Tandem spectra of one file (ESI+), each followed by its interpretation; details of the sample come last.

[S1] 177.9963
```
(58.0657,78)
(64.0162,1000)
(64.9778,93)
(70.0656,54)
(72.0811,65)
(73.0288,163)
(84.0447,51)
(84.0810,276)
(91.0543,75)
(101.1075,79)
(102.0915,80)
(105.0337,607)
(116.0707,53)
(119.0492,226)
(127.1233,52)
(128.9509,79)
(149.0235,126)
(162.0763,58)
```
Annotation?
No formula scored well. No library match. RT 0.2 min.

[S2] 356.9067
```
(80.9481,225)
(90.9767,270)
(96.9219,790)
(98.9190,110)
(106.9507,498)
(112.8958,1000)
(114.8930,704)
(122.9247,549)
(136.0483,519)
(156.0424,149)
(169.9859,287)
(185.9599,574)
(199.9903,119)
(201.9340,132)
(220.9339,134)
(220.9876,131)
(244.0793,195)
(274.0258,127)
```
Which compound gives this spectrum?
Reads as inorganic or metal-containing ion. (p = 0.65). RT 0.2 min.

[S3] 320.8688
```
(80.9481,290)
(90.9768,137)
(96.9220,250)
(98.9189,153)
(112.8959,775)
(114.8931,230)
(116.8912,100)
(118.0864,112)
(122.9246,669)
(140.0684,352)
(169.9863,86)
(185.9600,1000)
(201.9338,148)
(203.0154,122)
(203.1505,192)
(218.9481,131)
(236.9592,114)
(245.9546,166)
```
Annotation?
Reads as inorganic or metal-containing ion. (p = 0.65). RT 0.2 min.

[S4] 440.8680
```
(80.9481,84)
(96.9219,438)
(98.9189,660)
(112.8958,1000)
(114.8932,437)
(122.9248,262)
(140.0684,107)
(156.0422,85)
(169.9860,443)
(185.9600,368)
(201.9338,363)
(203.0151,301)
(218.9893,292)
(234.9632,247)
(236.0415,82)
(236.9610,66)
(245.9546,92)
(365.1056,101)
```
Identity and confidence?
Reads as inorganic or metal-containing ion. (p = 0.65). RT 0.2 min.

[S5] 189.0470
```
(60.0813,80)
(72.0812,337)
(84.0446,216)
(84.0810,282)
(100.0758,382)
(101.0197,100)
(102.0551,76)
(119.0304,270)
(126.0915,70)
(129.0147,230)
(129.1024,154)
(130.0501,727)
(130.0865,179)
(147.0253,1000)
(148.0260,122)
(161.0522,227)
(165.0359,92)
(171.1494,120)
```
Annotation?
Probably not a sample metabolite as such: magnesium adduct ion, MgC3H9N4O4+. This scan alone may not settle the call. (p = 0.69). RT 0.3 min.

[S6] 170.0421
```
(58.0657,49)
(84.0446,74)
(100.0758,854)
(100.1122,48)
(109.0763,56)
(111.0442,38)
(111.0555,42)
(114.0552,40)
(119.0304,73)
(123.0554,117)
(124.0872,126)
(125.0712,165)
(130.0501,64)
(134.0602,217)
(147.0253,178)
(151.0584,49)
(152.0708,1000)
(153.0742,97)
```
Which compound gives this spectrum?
Ion formula probably C5H9NNaO4+. This spectrum alone may not be enough to confirm it. Much of the strong signal is not assigned to this ion. RT 0.3 min.

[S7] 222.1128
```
(55.0548,313) (C4H7+)
(58.0657,398) (C3H8N+)
(83.0493,152) (C5H7O+)
(91.0543,141) (C7H7+)
(93.0701,196) (C7H9+)
(101.0599,764) (C5H9O2+)
(119.0494,467) (C8H7O+)
(121.0650,144) (C8H9O+)
(122.0272,1000)
(123.0555,708)
(124.0395,377) (C6H6NO2+ (loss of C6H10O))
(141.0548,116) (C7H9O3+ (loss of C5H7N))
(158.0815,153) (C7H12NO3+ (loss of C5H4))
(165.0548,250) (C9H9O3+ (loss of C3H7N))
(176.0745,121)
(178.1229,435) (C11H16NO+ (loss of CO2))
(182.0485,156)
(222.1129,868) (C12H16NO3+ (precursor))
```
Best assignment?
Ion C12H16NO3+, likely [M+H]+ of C12H15NO3; structure open. (p = 0.86). RT 0.3 min.

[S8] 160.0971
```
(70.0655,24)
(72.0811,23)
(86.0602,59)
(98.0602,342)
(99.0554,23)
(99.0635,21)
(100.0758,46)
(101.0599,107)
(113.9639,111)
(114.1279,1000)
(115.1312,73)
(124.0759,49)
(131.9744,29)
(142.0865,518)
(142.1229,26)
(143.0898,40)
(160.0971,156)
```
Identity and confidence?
Ion C7H14NO3+, likely [M+H]+ of C7H13NO3; structure open. RT 0.4 min.

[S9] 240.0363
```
(58.0656,40)
(61.0111,95) (C2H5S+)
(84.0810,50) (C5H10N+)
(86.0966,66) (C5H12N+)
(88.0217,366) (C3H6NS+)
(101.0599,44) (C5H9O2+)
(105.0337,74) (C7H5O+)
(111.0442,32)
(128.1074,31)
(130.0323,91) (C5H8NOS+)
(134.0272,1000) (C4H8NO2S+)
(158.0274,39)
(162.0221,72) (C5H8NO3S+ (loss of C2H6OS))
(163.0754,43)
(176.0378,179) (C6H10NO3S+ (loss of CH4OS))
(179.0565,42)
(196.0969,30)
(224.0909,100)
```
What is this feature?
Ion formula probably C7H14NO4S2+. Class: Carboxylic acids and derivatives. (p = 0.59). RT 0.4 min.

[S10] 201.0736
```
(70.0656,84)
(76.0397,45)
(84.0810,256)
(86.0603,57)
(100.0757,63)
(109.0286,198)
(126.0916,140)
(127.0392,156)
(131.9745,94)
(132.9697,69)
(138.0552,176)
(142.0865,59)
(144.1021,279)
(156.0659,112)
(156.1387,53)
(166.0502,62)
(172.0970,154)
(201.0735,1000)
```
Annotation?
By mass alone: 156.0659 C7H10NO3+, 127.0392 C6H7O3+, 76.0397 C2H6NO2+, 70.0656 C4H8N+. Possible markers: 70.0656 (proline immonium). No formula scored well. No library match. RT 0.4 min.

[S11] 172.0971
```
(60.0449,43) (C2H6NO+)
(69.0703,460) (C5H9+)
(72.0812,185) (C4H10N+)
(76.0396,426) (C2H6NO2+ (loss of C6H8O))
(84.9599,47)
(86.0967,46) (C5H12N+ (loss of C3H2O3))
(95.0857,60) (C7H11+ (loss of CH3NO3))
(97.0650,67) (C6H9O+ (loss of C2H5NO2))
(100.1123,54) (C6H14N+ (loss of C2O3))
(113.1075,53)
(114.0916,1000) (C6H12NO+ (loss of C2H2O2))
(126.0916,71) (C7H12NO+ (loss of CH2O2))
(128.9510,56)
(130.0866,41) (C6H12NO2+ (loss of C2H2O))
(131.1181,561)
(139.0393,49)
(154.0865,61) (C8H12NO2+ (loss of H2O))
(172.0971,300) (C8H14NO3+ (precursor))
```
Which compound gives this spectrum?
Ion C8H14NO3+, likely [M+H]+ of C8H13NO3; structure open. (p = 0.78). RT 0.5 min.

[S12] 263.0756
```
(70.0655,126) (C4H8N+)
(84.0810,244) (C5H10N+)
(85.0286,138) (C4H5O2+)
(86.0603,81) (C4H8NO+)
(112.0759,283) (C6H10NO+)
(115.0868,197) (C5H11N2O+)
(121.0647,84)
(122.0714,976) (C6H8N3+)
(127.1232,158)
(136.0760,249) (C8H10NO+)
(144.0480,152)
(149.0325,158) (C5H6N2NaO2+)
(164.0707,157)
(182.0814,143)
(232.0780,121)
(244.1183,185)
(246.1235,388)
(263.0753,1000) (C9H12N4NaO4+ (precursor))
```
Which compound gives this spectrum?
Ion C9H12N4NaO4+, likely [M+Na]+ of C9H12N4O4; structure open. Another ion of the same compound would help confirm this. (p = 0.78). RT 0.5 min.

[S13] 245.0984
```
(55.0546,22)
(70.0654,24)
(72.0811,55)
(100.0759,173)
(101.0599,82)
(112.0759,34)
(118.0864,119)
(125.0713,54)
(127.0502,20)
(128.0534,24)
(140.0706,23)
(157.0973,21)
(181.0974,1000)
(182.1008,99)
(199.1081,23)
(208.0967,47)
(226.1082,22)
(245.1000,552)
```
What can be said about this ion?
By mass alone: 101.0599 C5H9O2+. No formula scored well. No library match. RT 0.5 min.

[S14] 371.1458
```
(70.0656,155) (C4H8N+)
(84.0811,103) (C5H10N+)
(97.0286,142) (C5H5O2+)
(116.0708,534) (C5H10NO2+)
(127.0392,87) (C6H7O3+)
(128.0709,135) (C6H10NO2+)
(136.0761,74) (C8H10NO+)
(164.0709,479) (C9H10NO2+)
(165.0742,95)
(182.0812,188) (C9H12NO3+)
(192.0657,396) (C10H10NO3+)
(220.0609,114) (C11H10NO4+)
(227.1029,1000) (C10H15N2O4+)
(228.1065,108)
(239.1032,75) (C11H15N2O4+)
(323.1245,89) (C15H19N2O6+ (loss of CH4O2))
(335.1240,110) (C16H19N2O6+ (loss of 2 H2O))
(353.1348,90) (C16H21N2O7+ (loss of H2O))
```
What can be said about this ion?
Ion formula probably C16H23N2O8+. (p = 0.50). RT 0.5 min.

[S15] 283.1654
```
(55.0548,36) (C4H7+)
(70.0655,16) (C4H8N+)
(72.0811,18) (C4H10N+)
(83.0606,93) (C4H7N2+)
(92.9829,21)
(98.0602,43) (C5H8NO+)
(101.0599,63) (C5H9O2+)
(105.0336,34) (C7H5O+)
(114.0010,47)
(132.0115,102)
(144.0659,61) (C6H10NO3+)
(163.0756,56) (C10H11O2+)
(175.0175,23)
(183.1130,139) (C9H15N2O2+)
(184.1163,16)
(195.1130,21) (C10H15N2O2+ (loss of C4H8O2))
(265.1046,29)
(283.1656,1000) (C14H23N2O4+ (precursor))
```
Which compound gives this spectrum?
Ion formula probably C14H23N2O4+. (p = 0.59). RT 0.6 min.

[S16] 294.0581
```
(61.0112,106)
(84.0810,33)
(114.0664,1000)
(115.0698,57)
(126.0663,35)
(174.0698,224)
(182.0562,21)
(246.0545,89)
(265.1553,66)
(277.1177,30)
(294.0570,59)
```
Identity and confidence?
By mass alone: 114.0664 C4H8N3O+. Candidate ion formulas, none certain: C9H16N3O4S2+, score 0.44. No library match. RT 0.6 min.

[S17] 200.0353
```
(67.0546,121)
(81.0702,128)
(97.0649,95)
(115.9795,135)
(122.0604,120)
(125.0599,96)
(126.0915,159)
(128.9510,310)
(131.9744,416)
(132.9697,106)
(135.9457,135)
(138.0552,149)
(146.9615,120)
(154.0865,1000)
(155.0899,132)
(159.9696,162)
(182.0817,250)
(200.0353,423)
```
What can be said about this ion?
Composition C6H11NNaO3S+; not identified further. Another ion of the same compound would help confirm this. Much of the strong signal is not assigned to this ion. RT 0.6 min.

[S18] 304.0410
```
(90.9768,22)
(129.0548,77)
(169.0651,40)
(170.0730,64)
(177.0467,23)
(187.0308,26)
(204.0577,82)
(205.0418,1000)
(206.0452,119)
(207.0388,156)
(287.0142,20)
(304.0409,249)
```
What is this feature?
Probably not a sample metabolite as such: calcium adduct ion, CaC17H12O3+. (p = 0.53). RT 0.6 min.

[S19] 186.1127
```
(55.9350,231)
(67.0547,587) (C5H7+)
(69.0703,493) (C5H9+)
(81.0702,264) (C6H9+)
(95.0856,188) (C7H11+ (loss of C2H5NO3))
(100.0395,849) (C4H6NO2+ (loss of C5H10O))
(101.0234,260) (C4H5O3+ (loss of C5H11N))
(105.9350,189)
(109.0650,315) (C7H9O+ (loss of C2H7NO2))
(109.1014,739) (C8H13+ (loss of CH3NO3))
(116.9519,246)
(118.0503,192) (C4H8NO3+ (loss of C5H8))
(123.0807,188) (C8H11O+ (loss of CH5NO2))
(125.1075,292)
(126.0916,1000) (C7H12NO+ (loss of C2H4O2))
(128.9507,214)
(163.9404,322)
(186.1127,862) (C9H16NO3+ (precursor))
```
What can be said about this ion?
Ion C9H16NO3+, likely [M+H]+ of C9H15NO3; structure open. (p = 0.79). RT 0.6 min.

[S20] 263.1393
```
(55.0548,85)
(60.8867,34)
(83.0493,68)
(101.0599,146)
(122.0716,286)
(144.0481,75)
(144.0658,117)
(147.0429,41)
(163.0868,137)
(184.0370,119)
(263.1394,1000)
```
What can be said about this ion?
Ion formula probably C14H19N2O3+. Another ion of the same compound would help confirm this. RT 0.7 min.

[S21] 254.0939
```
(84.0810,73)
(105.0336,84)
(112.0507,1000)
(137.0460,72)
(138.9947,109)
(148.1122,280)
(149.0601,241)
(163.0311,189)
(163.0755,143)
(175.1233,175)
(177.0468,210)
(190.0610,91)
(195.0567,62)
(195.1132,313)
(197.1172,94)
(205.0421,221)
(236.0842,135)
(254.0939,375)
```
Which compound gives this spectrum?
Mass differences fit H2O to 236.0842, C3H9NO2 to 163.0311. By mass alone: 148.1122 C10H14N+, 84.0810 C5H10N+. No formula scored well. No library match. RT 0.7 min.

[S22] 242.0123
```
(67.0547,30)
(70.0656,33)
(74.0779,30)
(80.9221,30)
(83.0494,37)
(86.0967,34)
(107.0858,34)
(111.0441,72) (C6H7O2+)
(114.0664,124)
(162.0552,1000) (C9H8NO2+ (loss of SO3))
(162.9672,34)
(163.0585,118)
(165.0916,40)
(178.0863,50)
(197.1287,39)
(207.1017,32)
(236.9566,31)
(242.0123,103) (C9H8NO5S+ (precursor))
```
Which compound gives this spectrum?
Ion formula probably C9H8NO5S+. (p = 0.59). RT 0.7 min.

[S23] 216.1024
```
(83.0493,44) (C5H7O+)
(84.0447,33)
(93.0700,51) (C7H9+)
(95.0857,46) (C7H11+)
(96.0445,265) (C5H6NO+)
(111.0444,75) (C6H7O2+)
(121.0650,1000) (C8H9O+ (loss of C5H5NO))
(122.0683,70)
(124.0758,30)
(130.0501,73)
(148.0606,38)
(151.0754,47) (C9H11O2+ (loss of C4H3N))
(155.0704,112)
(170.0816,31)
(173.0811,110)
(192.9777,30)
(199.0969,40)
(216.1023,171) (C13H14NO2+ (precursor))
```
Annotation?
Ion formula probably C13H14NO2+. (p = 0.75). RT 0.7 min.

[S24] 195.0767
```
(70.0655,89) (C4H8N+)
(112.0871,49)
(120.0446,886) (C7H6NO+ (loss of C2H5NO2))
(121.0286,1000) (C7H5O2+ (loss of C2H6N2O))
(122.0320,38)
(124.0429,28)
(135.0442,68) (C8H7O2+ (loss of CH4N2O))
```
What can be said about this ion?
[M+H]+ of C9H10N2O3; best candidate, uncertain: 4-Aminohippuric acid, Nc1ccc(C(=O)NCC(=O)O)cc1. (p = 0.58). RT 0.8 min.
Ranked candidates for C9H10N2O3 [M+H]+: 4-Aminohippuric acid, Nc1ccc(C(=O)NCC(=O)O)cc1: 0.58 | other: 0.42

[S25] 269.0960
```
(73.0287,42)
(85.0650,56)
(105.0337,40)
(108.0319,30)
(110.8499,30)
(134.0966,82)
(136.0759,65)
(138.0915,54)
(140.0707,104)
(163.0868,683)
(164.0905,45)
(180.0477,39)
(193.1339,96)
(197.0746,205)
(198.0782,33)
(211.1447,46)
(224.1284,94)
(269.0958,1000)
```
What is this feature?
Candidate ion formulas, none certain: C12H17N2O3S+, score 0.65. If right, neutral C12H16N2O3S, [M+H]+. Assuming C12H17N2O3S+: fragments: 197.0746 C9H13N2OS+, 193.1339 C11H17N2O+, 180.0477 C9H10NOS+, 163.0868 C9H11N2O+, 140.0707 C7H10NO2+, 138.0915 C8H12NO+, 136.0759 C8H10NO+, 134.0966 C9H12N+, 105.0337 C7H5O+, 85.0650 C5H9O+, 73.0287 C3H5O2+. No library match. RT 0.8 min.

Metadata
Species: Mus musculus
Mass spectrometer: Q Exactive
Study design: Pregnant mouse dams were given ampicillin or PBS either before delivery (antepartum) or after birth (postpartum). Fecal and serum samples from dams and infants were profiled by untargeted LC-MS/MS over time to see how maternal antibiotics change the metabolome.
Material: feces
Method: C18 positive mode DDA Q Exactive
Title: Maternal Infant Mouse Antibiotics
